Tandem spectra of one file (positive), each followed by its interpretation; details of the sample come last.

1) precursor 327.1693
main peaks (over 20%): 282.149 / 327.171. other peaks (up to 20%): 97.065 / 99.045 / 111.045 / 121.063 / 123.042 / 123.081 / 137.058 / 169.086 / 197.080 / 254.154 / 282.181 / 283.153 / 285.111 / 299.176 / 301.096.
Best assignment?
Mass differences fit CO to 299.176. By mass alone: 99.045 C5H7O2+, 97.065 C6H9O+. Retention 237 s.

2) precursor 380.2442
main peaks (over 20%): 71.050 [C4H7O+] / 127.039 [C6H7O3+] / 193.087 [C11H13O3+ (loss of C10H21NO2)] / 217.123 [C14H17O2+ (loss of C7H17NO3)] / 233.118 [C14H17O3+ (loss of C7H17NO2)] / 247.098 / 261.116 / 261.149 [C16H21O3+ (loss of C5H13NO2)] / 289.144 / 293.139 [C16H21O5+ (loss of C5H13N)] / 345.206 [C21H29O4+ (loss of H2O + NH3)]. other peaks (up to 20%): 155.070 [C8H11O3+] / 175.076 [C11H11O2+] / 191.071 [C11H11O3+ (loss of C10H23NO2)] / 205.087 [C12H13O3+ (loss of C9H21NO2)] / 219.065 / 219.102 [C13H15O3+ (loss of C8H19NO2)] / 234.121 / 235.098 [C13H15O4+ (loss of C8H19NO)] / 243.138 / 247.134 [C15H19O3+ (loss of C6H15NO2)] / 251.092 [C13H15O5+ (loss of C8H19N)] / 262.154 / 277.144 [C16H21O4+ (loss of C5H13NO)] / 285.185 [C19H25O2+ (loss of C2H9NO3)] / 289.180 [C18H25O3+ (loss of C3H9NO2)] / 313.180 [C20H25O3+ (loss of CH9NO2)] / 321.172 [C18H25O5+ (loss of C3H9N)].
Best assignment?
Best ion formula, uncertain: C21H34NO5+. (p = 0.81). Retention 325 s.

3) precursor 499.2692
main peaks (over 20%): 177.091 [C11H13O2+] / 193.087 [C11H13O3+] / 193.123 [C12H17O2+] / 259.133 [C16H19O3+] / 425.233 [C26H33O5+ (loss of C3H6O2)]. other peaks (up to 20%): 95.086 [C7H11+] / 139.076 [C8H11O2+] / 151.075 [C9H11O2+] / 178.095 / 194.089 / 194.126 / 209.117 [C12H17O3+] / 217.086 [C13H13O3+] / 235.133 [C14H19O3+] / 260.137 / 317.138 / 342.147 / 355.193 / 383.186 [C23H27O5+ (loss of C6H12O2)] / 384.188 / 426.238.
Annotation?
Best ion formula, uncertain: C29H39O7+. (p = 0.80). Retention 372 s.
Structure candidates for C29H38O7 [M+H]+, most likely first: CCCc1c(OCCCOc2ccc3c(c2CCC)OC(CCC(=O)O)CC3)ccc(C(C)=O)c1O: 0.13 | none of these: 0.87

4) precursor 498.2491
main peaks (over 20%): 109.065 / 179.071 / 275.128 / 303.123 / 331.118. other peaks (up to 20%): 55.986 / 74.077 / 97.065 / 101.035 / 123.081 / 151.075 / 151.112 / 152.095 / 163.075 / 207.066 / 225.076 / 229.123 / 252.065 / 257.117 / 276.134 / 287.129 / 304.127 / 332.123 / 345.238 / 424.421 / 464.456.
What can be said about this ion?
By mass alone: 151.112 C10H15O+, 109.065 C7H9O+, 97.065 C6H9O+. Retention 379 s.

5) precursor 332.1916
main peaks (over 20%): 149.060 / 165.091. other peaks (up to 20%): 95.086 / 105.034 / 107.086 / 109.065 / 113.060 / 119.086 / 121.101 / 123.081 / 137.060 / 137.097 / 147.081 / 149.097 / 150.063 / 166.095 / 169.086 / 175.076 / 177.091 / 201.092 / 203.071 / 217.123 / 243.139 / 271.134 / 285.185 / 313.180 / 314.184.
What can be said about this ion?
By mass alone: 137.097 C9H13O+, 121.101 C9H13+, 113.060 C6H9O2+, 109.065 C7H9O+. Retention 326 s.

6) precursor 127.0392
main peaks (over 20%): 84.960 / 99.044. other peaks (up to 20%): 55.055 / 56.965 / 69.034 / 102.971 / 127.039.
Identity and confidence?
Best ion formula, uncertain: C6H7O3+. May be an in-source fragment. Some main peaks are unassigned, so the spectrum may be mixed. Retention 304 s.

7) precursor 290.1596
main peaks (over 20%): 101.060 [C5H9O2+ (loss of C8H15NO4)] / 127.076 [C7H11O2+ (loss of C6H13NO4)] / 169.086 [C9H13O3+ (loss of C4H11NO3)]. other peaks (up to 20%): 81.070 [C6H9+] / 95.086 [C7H11+ (loss of C6H13NO6)] / 97.065 [C6H9O+ (loss of C7H15NO5)] / 99.044 [C5H7O2+ (loss of C8H17NO4)] / 109.065 [C7H9O+ (loss of C6H15NO5)] / 111.044 [C6H7O2+ (loss of C7H17NO4)] / 111.081 [C7H11O+ (loss of C6H13NO5)] / 113.060 [C6H9O2+ (loss of C7H15NO4)] / 115.076 [C6H11O2+ (loss of C7H13NO4)] / 121.102 [C9H13+ (loss of C4H11NO6)] / 123.081 / 139.112 [C9H15O+ (loss of C4H9NO5)] / 157.123 [C9H17O2+ (loss of C4H7NO4)] / 165.092 [C10H13O2+ (loss of C3H11NO4)] / 166.099 / 167.107 [C10H15O2+ (loss of C3H9NO4)] / 170.090 / 179.107 [C11H15O2+ (loss of C2H9NO4)] / 191.107 [C12H15O2+ (loss of CH9NO4)] / 205.086 [C12H13O3+ (loss of CH11NO3)] / 206.090 / 219.102 [C13H15O3+ (loss of H9NO3)] / 227.128 [C12H19O4+ (loss of CH5NO2)] / 255.123 [C13H19O5+ (loss of H2O + NH3)] / 261.149.
Which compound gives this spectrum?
C13H24NO6+; most likely C13H20O6 as [M+NH4]+. No structure assigned. (p = 0.88). Retention 322 s.
Structure candidates for C13H20O6 [M+NH4]+, most likely first: 6,8-dioxotridecanedioic acid, O=C(O)CCCCC(=O)CC(=O)CCCCC(=O)O: 0.05 | CCC1CC(=O)OC(C)CC(=O)OC(C)CC(=O)O1: 0.03 | CC(C)(CC(=O)CC(=O)CC(C)(C)C(=O)O)C(=O)O (in silico): 0.03 | none of these: 0.89

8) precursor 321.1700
main peaks (over 20%): 155.071 [C8H11O3+ (loss of C10H14O2)] / 205.086 [C12H13O3+ (loss of C6H12O2)] / 219.102 [C13H15O3+ (loss of C5H10O2)] / 247.097 [C14H15O4+ (loss of C4H10O)] / 247.133 [C15H19O3+ (loss of C3H6O2)] / 248.100 / 290.147 / 291.150. other peaks (up to 20%): 67.055 [C5H7+] / 85.065 [C5H9O+] / 95.049 [C6H7O+] / 96.053 / 97.065 [C6H9O+] / 111.081 [C7H11O+] / 125.060 [C7H9O2+ (loss of C11H16O3)] / 127.076 [C7H11O2+ (loss of C11H14O3)] / 128.079 / 153.091 [C9H13O2+ (loss of C9H12O3)] / 156.074 / 177.128 [C12H17O+ (loss of C6H8O4)] / 194.090 / 203.108 [C13H15O2+ (loss of C5H10O3)] / 204.111 / 205.051 [C11H9O4+ (loss of C7H16O)] / 205.122 [C13H17O2+ (loss of C5H8O3)] / 230.090 / 289.143 [C17H21O4+ (loss of CH4O)] / 307.154 [C17H23O5+ (loss of CH2)].
What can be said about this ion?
C18H25O5+; most likely C18H24O5 as [M+H]+. No structure assigned. This scan alone may not settle the call. (p = 0.90). Retention 303 s.

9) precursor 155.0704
main peaks (over 20%): 67.055 [C5H7+ (loss of C3H4O3)] / 85.065 [C5H9O+ (loss of C3H2O2)] / 95.049 [C6H7O+ (loss of C2H4O2)] / 127.076 [C7H11O2+ (loss of CO)]. other peaks (up to 20%): 155.071 [C8H11O3+ (precursor)].
Which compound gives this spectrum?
C8H11O3+; most likely C8H10O3 as [M+H]+. No structure assigned. (p = 0.73). Retention 302 s.

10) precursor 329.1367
main peaks (over 20%): 85.101 [C6H13+] / 113.096 [C7H13O+] / 149.060 [C9H9O2+ (loss of C8H13NaO3)] / 277.217 / 285.149 / 313.144. other peaks (up to 20%): 69.070 [C5H9+] / 81.070 [C6H9+] / 93.070 [C7H9+] / 95.086 [C7H11+] / 97.065 [C6H9O+] / 97.101 [C7H13+] / 99.081 [C6H11O+] / 107.086 [C8H11+] / 109.065 [C7H9O+] / 109.101 [C8H13+] / 121.101 [C9H13+] / 123.081 / 125.096 [C8H13O+] / 139.112 [C9H15O+ (loss of C8H7NaO4)] / 141.128 [C9H17O+ (loss of C8H5NaO4)] / 147.117 [C11H15+ (loss of C6H7NaO5)] / 167.107 [C10H15O2+ (loss of C7H7NaO3)] / 169.087 [C9H13O3+ (loss of C8H9NaO2)] / 185.118 [C10H17O3+ (loss of C7H5NaO2)] / 189.112 [C9H17O4+ (loss of C8H5NaO)] / 295.227 / 314.147.
What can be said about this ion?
Best ion formula, uncertain: C17H22NaO5+. (p = 0.57). Retention 261 s.

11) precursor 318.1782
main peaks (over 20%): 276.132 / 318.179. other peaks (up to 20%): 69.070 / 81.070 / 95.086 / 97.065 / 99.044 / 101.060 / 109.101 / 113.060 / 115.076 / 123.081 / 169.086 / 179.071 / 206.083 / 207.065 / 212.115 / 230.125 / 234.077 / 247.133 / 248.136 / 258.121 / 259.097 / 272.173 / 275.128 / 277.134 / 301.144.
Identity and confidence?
The ion is C19H25O4+. The selected precursor is its M+1 isotope peak. Retention 312 s.

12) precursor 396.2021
main peaks (over 20%): 155.071 [C8H11O3+] / 305.139 [C17H21O5+ (loss of C3H9NO2)]. other peaks (up to 20%): 85.065 [C5H9O+] / 95.049 [C6H7O+] / 127.076 [C7H11O2+] / 156.074 / 247.097 [C14H15O4+ (loss of C6H15NO3)] / 263.091 [C14H15O5+ (loss of C6H15NO2)] / 277.144 [C16H21O4+ (loss of C4H9NO3)] / 294.106 / 353.137 / 354.142.
Which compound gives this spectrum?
Best ion formula, uncertain: C20H30NO7+. Another ion of the same compound would help confirm this. (p = 0.59). Retention 301 s.

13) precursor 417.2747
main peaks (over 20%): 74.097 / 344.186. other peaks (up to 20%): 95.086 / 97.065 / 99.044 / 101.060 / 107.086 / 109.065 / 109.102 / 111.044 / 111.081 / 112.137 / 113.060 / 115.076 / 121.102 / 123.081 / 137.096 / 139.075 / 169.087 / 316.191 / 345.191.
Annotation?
By mass alone: 137.096 C9H13O+, 121.102 C9H13+, 115.076 C6H11O2+, 111.081 C7H11O+, 109.065 C7H9O+, 101.060 C5H9O2+, 99.044 C5H7O2+, 97.065 C6H9O+, 95.086 C7H11+, 74.097 C4H12N+. Ranked ion formulas (unconfirmed): C24H37N2O4+ (95% of fragment height). Retention 247 s.

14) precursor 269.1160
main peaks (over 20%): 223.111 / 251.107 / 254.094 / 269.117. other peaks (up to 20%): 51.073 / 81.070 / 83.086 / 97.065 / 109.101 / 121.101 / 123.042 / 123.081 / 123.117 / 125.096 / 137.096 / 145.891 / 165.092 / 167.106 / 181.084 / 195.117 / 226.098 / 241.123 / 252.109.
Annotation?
Mass differences fit H2O to 251.107, CH2O2 to 223.111, C2H2O3 to 195.117. By mass alone: 165.092 C10H13O2+, 137.096 C9H13O+, 123.117 C9H15+, 121.101 C9H13+, 109.101 C8H13+, 97.065 C6H9O+, 83.086 C6H11+, 81.070 C6H9+. Retention 321 s.

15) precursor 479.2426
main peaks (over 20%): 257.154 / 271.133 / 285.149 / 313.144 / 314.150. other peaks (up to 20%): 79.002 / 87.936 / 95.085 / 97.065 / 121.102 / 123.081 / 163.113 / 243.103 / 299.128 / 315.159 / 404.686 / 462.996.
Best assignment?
By mass alone: 121.102 C9H13+, 95.085 C7H11+. Retention 348 s.

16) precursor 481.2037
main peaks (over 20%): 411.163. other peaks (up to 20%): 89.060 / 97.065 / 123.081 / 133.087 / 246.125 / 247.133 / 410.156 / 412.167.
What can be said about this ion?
By mass alone: 97.065 C6H9O+, 89.060 C4H9O2+. Retention 382 s.

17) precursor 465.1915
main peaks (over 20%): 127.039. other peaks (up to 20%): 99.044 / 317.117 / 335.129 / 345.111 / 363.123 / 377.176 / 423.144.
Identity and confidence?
By mass alone: 127.039 C6H7O3+, 99.044 C5H7O2+. Retention 352 s.

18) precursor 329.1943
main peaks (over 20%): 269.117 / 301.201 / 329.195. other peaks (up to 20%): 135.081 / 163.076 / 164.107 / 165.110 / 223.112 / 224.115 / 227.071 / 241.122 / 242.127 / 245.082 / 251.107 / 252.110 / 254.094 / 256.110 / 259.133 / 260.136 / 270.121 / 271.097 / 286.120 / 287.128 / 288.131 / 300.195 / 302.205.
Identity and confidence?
The ion is C20H26NO3+. The selected precursor is its M+1 isotope peak. Retention 318 s.

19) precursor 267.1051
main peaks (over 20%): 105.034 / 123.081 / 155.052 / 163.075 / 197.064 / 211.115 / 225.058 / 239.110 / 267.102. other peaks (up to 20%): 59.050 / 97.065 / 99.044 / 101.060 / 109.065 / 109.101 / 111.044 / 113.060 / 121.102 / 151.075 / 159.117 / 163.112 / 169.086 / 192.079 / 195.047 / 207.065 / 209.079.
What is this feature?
Mass differences fit CO to 239.110, C3H6 to 225.058. Ranked ion formulas (unconfirmed): C14H19O3S+ (85% of fragment height). If C14H19O3S+: main product ions: 239.110 C13H19O2S+, 225.058 C11H13O3S+, 211.115 C12H19OS+, 197.064 C10H13O2S+, 195.047 C10H11O2S+, 169.086 C9H13O3+, 163.112 C11H15O+, 163.075 C10H11O2+, 159.117 C12H15+, 155.052 C8H11OS+, 151.075 C9H11O2+, 121.102 C9H13+, 113.060 C6H9O2+, 111.044 C6H7O2+, 109.101 C8H13+, 109.065 C7H9O+, 105.034 C7H5O+, 101.060 C5H9O2+, 99.044 C5H7O2+, 97.065 C6H9O+, 59.050 C3H7O+. Retention 254 s.

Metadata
Source: Homo sapiens
Instrument: Q Exactive
Study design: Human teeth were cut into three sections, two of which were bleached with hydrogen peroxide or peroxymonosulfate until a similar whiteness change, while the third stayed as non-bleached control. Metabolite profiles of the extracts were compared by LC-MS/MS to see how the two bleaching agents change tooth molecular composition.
Treatment: peroxymonosulfate bleaching
Material: tooth crown (enamel and dentin)
Method: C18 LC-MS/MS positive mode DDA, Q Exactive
Study: phase 3 300 human teeth samples
Repository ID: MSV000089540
